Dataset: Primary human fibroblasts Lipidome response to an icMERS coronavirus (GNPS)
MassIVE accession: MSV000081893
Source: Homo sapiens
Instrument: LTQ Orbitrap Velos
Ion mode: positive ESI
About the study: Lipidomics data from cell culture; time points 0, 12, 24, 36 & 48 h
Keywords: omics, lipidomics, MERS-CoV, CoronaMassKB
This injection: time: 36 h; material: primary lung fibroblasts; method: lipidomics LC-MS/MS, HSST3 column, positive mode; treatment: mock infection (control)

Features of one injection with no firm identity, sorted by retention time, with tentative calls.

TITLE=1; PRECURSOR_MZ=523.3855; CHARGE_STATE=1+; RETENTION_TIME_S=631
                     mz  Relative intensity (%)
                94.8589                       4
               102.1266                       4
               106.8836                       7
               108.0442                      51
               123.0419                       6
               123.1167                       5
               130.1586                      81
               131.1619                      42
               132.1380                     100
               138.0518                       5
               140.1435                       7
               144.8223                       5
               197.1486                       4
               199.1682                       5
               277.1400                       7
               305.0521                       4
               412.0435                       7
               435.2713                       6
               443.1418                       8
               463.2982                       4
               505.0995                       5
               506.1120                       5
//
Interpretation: By mass alone: 140.1435 C9H18N+, 132.1380 C7H18NO+, 130.1586 C8H20N+, 123.1167 C9H15+.

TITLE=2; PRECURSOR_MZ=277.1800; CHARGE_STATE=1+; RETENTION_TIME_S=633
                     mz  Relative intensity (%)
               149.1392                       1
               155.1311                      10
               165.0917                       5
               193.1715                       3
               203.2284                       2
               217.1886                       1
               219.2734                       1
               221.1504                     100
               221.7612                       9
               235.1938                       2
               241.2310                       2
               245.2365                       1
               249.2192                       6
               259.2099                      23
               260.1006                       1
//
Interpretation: The ion is C17H25O3+. This scan alone may not settle the call. Much of the strong signal is not assigned to this ion.

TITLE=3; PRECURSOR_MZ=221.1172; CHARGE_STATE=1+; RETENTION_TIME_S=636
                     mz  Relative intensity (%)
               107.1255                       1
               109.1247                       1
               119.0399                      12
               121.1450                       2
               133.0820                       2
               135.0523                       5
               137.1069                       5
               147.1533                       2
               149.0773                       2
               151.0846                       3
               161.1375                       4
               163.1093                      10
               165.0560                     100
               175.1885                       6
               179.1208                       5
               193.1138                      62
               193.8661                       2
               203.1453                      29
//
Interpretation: Tentative composition C13H17O3+. Much of the strong signal is not assigned to this ion.

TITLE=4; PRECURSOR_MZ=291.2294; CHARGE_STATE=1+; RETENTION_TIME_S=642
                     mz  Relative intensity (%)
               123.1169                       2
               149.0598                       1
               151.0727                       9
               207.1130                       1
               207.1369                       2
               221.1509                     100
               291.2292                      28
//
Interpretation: Tentative formulas, best first: C17H32NaO2+, score 0.08.

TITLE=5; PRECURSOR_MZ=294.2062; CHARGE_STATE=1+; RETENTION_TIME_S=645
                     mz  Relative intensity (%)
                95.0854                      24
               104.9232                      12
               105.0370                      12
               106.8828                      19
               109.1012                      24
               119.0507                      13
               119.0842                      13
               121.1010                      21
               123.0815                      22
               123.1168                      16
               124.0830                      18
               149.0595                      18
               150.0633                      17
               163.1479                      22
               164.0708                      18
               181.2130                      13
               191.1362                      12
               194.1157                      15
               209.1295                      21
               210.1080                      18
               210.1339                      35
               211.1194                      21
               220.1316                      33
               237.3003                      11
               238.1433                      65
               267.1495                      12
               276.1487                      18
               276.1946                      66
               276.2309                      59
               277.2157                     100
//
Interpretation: C17H28NO3+; most likely C17H27NO3 as [M+H]+. No structure assigned.

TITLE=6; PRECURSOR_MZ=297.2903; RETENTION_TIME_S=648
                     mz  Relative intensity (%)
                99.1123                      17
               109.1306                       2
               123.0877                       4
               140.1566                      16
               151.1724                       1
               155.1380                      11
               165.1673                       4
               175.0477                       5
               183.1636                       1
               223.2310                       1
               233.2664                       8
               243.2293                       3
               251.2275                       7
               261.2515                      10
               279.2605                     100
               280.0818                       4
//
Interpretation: The ion is C18H37N2O+. This scan alone may not settle the call. Much of the strong signal is not assigned to this ion.

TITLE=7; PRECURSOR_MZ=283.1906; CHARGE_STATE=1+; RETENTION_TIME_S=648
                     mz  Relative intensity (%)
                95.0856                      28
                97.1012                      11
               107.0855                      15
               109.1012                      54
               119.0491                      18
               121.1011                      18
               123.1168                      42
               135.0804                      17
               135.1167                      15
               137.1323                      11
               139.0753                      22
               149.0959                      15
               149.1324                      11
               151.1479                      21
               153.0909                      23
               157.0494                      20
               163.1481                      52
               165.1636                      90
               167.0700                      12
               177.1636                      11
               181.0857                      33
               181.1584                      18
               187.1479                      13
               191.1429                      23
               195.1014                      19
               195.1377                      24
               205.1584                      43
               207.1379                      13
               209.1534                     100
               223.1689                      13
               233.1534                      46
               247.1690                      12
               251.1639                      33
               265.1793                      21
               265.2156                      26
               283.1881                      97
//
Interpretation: C16H27O4+; most likely C16H26O4 as [M+H]+. No structure assigned.
Assigned peaks: 95.0856 C7H11+ (loss of C9H16O4); 97.1012 C7H13+ (loss of C9H14O4); 107.0855 C8H11+ (loss of C8H16O4); 109.1012 C8H13+ (loss of C8H14O4); 119.0491 C8H7O+ (loss of C8H20O3); 121.1011 C9H13+ (loss of C7H14O4); 123.1168 C9H15+ (loss of C7H12O4); 135.0804 C9H11O+ (loss of C7H16O3); 135.1167 C10H15+ (loss of C6H12O4); 137.1323 C10H17+ (loss of C6H10O4); 139.0753 C8H11O2+ (loss of C8H16O2); 149.0959 C10H13O+ (loss of C6H14O3); 149.1324 C11H17+ (loss of C5H10O4); 151.1479 C11H19+ (loss of C5H8O4); 153.0909 C9H13O2+ (loss of C7H14O2); 157.0494 C7H9O4+ (loss of C9H18); 163.1481 C12H19+ (loss of C4H8O4); 165.1636 C12H21+ (loss of C4H6O4); 167.0700 C9H11O3+ (loss of C7H16O); 177.1636 C13H21+ (loss of C3H6O4); 181.0857 C10H13O3+ (loss of C6H14O); 181.1584 C12H21O+ (loss of C4H6O3); 187.1479 C14H19+ (loss of C2H8O4); 191.1429 C13H19O+ (loss of C3H8O3); 195.1014 C11H15O3+ (loss of C5H12O); 195.1377 C12H19O2+ (loss of C4H8O2); 205.1584 C14H21O+ (loss of C2H6O3); 207.1379 C13H19O2+ (loss of C3H8O2); 209.1534 C13H21O2+ (loss of C3H6O2); 223.1689 C14H23O2+ (loss of C2H4O2); 233.1534 C15H21O2+ (loss of CH6O2); 247.1690 C16H23O2+ (loss of 2 H2O); 251.1639 C15H23O3+ (loss of CH4O); 265.1793 C16H25O3+ (loss of H2O); 283.1881 C16H27O4+ precursor

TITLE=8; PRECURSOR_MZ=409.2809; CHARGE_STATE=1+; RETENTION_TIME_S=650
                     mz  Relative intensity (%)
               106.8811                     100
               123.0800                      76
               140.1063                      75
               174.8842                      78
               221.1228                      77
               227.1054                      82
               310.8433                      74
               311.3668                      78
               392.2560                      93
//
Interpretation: Tentative composition C21H37N4O4+. Another ion of the same compound would help confirm this.

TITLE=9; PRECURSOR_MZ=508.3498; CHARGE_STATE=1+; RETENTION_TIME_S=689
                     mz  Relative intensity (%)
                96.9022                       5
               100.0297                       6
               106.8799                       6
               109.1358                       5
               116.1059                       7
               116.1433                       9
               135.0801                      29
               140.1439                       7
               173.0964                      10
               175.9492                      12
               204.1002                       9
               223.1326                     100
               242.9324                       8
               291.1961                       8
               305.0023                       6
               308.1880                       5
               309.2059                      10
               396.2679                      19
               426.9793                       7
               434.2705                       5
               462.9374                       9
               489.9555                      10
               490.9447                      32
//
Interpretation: By mass alone: 140.1439 C9H18N+, 116.1433 C7H18N+.

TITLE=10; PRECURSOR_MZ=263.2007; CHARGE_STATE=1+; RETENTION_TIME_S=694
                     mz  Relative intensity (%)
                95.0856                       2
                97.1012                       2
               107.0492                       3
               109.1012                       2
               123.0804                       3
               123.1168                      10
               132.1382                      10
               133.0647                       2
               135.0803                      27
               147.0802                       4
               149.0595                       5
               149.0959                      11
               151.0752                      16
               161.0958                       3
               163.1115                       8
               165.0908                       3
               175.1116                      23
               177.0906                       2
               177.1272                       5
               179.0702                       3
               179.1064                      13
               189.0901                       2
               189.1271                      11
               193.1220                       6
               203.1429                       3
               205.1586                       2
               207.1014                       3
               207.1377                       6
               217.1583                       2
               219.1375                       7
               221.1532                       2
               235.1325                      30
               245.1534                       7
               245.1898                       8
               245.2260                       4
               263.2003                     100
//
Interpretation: Tentative composition C17H27O2+.
Assigned peaks: 95.0856 C7H11+ (loss of C10H16O2); 97.1012 C7H13+ (loss of C10H14O2); 107.0492 C7H7O+ (loss of C10H20O); 109.1012 C8H13+ (loss of C9H14O2); 123.0804 C8H11O+ (loss of C9H16O); 123.1168 C9H15+ (loss of C8H12O2); 133.0647 C9H9O+ (loss of C8H18O); 135.0803 C9H11O+ (loss of C8H16O); 147.0802 C10H11O+ (loss of C7H16O); 149.0595 C9H9O2+ (loss of C8H18); 149.0959 C10H13O+ (loss of C7H14O); 151.0752 C9H11O2+ (loss of C8H16); 161.0958 C11H13O+ (loss of C6H14O); 163.1115 C11H15O+ (loss of C6H12O); 165.0908 C10H13O2+ (loss of C7H14); 175.1116 C12H15O+ (loss of C5H12O); 177.0906 C11H13O2+ (loss of C6H14); 177.1272 C12H17O+ (loss of C5H10O); 179.1064 C11H15O2+ (loss of C6H12); 189.1271 C13H17O+ (loss of C4H10O); 193.1220 C12H17O2+ (loss of C5H10); 203.1429 C14H19O+ (loss of C3H8O); 205.1586 C14H21O+ (loss of C3H6O); 207.1377 C13H19O2+ (loss of C4H8); 217.1583 C15H21O+ (loss of C2H6O); 219.1375 C14H19O2+ (loss of C3H8); 221.1532 C14H21O2+ (loss of C3H6); 245.1898 C17H25O+ (loss of H2O); 263.2003 C17H27O2+ precursor

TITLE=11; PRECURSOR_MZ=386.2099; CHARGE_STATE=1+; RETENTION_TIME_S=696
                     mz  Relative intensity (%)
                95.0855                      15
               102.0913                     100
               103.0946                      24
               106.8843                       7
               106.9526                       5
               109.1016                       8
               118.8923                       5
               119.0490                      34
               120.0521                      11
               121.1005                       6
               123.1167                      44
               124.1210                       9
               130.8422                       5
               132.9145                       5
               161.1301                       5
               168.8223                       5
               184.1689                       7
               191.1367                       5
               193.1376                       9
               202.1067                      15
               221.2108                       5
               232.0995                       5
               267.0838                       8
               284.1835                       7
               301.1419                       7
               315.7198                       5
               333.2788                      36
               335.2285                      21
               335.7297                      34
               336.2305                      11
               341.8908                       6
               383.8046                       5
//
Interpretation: By mass alone: 123.1167 C9H15+, 109.1016 C8H13+, 95.0855 C7H11+.

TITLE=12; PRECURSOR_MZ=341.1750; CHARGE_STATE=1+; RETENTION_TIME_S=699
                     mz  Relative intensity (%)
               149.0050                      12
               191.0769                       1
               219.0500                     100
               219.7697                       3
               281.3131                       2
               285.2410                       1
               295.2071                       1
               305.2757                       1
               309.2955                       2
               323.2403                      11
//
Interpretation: The ion is C21H25O4+. This scan alone may not settle the call. Much of the strong signal is not assigned to this ion.

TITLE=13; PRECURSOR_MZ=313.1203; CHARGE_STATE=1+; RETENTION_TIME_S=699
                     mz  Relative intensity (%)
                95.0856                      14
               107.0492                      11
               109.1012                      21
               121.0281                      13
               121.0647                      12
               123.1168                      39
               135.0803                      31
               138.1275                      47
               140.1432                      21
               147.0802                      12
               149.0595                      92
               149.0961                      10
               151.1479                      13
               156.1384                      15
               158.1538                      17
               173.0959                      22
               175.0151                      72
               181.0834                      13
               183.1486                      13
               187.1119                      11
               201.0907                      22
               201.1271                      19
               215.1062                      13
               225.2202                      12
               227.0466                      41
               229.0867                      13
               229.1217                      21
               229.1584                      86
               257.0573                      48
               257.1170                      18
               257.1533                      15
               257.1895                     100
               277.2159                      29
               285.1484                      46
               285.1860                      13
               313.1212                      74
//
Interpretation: Losses from the precursor: C4H8 to 257.0573. By mass alone: 151.1479 C11H19+, 140.1432 C9H18N+, 138.1275 C9H16N+, 123.1168 C9H15+, 109.1012 C8H13+, 95.0856 C7H11+.

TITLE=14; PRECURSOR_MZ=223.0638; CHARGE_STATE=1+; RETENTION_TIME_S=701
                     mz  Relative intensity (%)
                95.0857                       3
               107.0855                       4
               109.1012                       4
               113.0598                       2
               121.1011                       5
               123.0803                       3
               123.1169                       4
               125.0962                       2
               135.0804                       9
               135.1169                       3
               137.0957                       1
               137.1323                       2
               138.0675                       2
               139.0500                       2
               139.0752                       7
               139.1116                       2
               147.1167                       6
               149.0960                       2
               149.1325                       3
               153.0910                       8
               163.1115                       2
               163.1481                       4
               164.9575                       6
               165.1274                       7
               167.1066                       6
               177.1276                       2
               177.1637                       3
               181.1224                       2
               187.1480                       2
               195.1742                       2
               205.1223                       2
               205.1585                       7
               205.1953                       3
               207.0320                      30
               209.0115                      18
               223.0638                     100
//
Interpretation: By mass alone: 107.0855 C8H11+, 95.0857 C7H11+.

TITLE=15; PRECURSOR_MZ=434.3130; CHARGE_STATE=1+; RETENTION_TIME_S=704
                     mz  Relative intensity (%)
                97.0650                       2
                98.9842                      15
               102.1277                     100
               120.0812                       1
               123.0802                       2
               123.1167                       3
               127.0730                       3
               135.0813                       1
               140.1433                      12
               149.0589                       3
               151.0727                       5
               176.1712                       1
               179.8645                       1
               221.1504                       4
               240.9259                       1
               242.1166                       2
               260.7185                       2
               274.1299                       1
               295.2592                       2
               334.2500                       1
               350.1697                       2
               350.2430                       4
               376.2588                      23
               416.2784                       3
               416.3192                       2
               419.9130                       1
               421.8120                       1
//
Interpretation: By mass alone: 140.1433 C9H18N+, 102.1277 C6H16N+.

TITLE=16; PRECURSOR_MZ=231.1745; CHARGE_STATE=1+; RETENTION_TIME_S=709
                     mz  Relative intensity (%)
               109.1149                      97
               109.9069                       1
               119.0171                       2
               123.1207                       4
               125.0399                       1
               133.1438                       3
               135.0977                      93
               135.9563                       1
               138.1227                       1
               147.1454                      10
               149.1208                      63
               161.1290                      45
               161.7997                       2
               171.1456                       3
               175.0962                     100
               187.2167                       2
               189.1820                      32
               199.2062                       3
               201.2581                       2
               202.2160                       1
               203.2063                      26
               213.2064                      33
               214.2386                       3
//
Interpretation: The ion is C16H23O+. This scan alone may not settle the call. Much of the strong signal is not assigned to this ion.
